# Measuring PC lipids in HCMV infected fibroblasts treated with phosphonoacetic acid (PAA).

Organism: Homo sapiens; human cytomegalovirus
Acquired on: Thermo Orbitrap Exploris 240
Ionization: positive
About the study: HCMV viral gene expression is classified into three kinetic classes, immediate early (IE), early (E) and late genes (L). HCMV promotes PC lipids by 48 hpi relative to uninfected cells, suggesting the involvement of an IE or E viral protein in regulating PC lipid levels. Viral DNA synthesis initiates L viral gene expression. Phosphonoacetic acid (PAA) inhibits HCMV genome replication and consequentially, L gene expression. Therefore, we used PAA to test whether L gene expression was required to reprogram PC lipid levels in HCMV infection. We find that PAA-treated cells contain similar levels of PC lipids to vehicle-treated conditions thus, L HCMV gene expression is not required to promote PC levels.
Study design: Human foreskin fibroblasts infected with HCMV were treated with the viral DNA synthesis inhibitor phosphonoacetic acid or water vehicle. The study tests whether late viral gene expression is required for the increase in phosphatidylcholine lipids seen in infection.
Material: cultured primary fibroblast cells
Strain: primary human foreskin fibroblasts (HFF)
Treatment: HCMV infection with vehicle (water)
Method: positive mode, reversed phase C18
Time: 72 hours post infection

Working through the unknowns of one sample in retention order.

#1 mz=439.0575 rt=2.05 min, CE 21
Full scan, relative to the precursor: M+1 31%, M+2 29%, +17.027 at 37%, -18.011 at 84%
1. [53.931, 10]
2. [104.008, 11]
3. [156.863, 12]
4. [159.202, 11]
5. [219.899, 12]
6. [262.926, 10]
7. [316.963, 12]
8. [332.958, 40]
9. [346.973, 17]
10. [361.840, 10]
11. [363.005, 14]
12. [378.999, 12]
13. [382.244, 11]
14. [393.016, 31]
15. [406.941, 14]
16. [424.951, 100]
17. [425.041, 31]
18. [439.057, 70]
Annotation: Reads as inorganic or metal-containing ion.

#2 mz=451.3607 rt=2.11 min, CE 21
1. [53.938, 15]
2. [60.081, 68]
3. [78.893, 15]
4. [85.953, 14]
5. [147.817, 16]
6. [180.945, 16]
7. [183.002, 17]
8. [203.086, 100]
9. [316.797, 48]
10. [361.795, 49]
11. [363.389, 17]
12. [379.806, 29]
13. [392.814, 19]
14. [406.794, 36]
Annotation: Best ion formula, uncertain: C27H48NO4+. The selected precursor is its M+1 isotope peak.

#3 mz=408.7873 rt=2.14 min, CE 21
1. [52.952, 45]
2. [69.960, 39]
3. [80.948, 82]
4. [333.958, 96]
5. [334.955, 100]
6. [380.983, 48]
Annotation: Reads as inorganic or metal-containing ion.

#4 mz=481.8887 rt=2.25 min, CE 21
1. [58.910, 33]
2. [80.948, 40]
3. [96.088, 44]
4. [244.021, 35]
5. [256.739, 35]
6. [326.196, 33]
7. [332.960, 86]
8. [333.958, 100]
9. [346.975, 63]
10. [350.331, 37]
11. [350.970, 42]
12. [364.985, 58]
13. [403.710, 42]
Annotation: Reads as inorganic or metal-containing ion.

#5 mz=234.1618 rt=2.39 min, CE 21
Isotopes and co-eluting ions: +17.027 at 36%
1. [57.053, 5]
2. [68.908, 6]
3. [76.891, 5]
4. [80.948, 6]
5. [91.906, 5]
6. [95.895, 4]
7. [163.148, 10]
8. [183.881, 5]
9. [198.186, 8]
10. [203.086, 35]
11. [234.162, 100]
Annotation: Precursor loses HCl to 198.186. No formula scored well. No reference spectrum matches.

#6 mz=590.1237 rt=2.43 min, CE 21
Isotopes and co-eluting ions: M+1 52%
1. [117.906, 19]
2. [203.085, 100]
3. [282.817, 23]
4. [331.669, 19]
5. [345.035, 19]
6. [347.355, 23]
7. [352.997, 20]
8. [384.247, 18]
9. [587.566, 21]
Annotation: No formula scored well. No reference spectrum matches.

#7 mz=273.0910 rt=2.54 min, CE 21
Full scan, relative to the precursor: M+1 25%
1. [202.078, 3] [C16H10+•]
2. [203.082, 1]
3. [273.091, 100] [C19H13O2+ (precursor)]
Annotation: Best ion formula, uncertain: C19H13O2+.

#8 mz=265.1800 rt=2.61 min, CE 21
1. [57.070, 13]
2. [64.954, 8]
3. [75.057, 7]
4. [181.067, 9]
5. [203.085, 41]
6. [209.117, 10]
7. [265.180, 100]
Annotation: Precursor loses C4H8 to 209.117. No formula scored well. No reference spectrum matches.
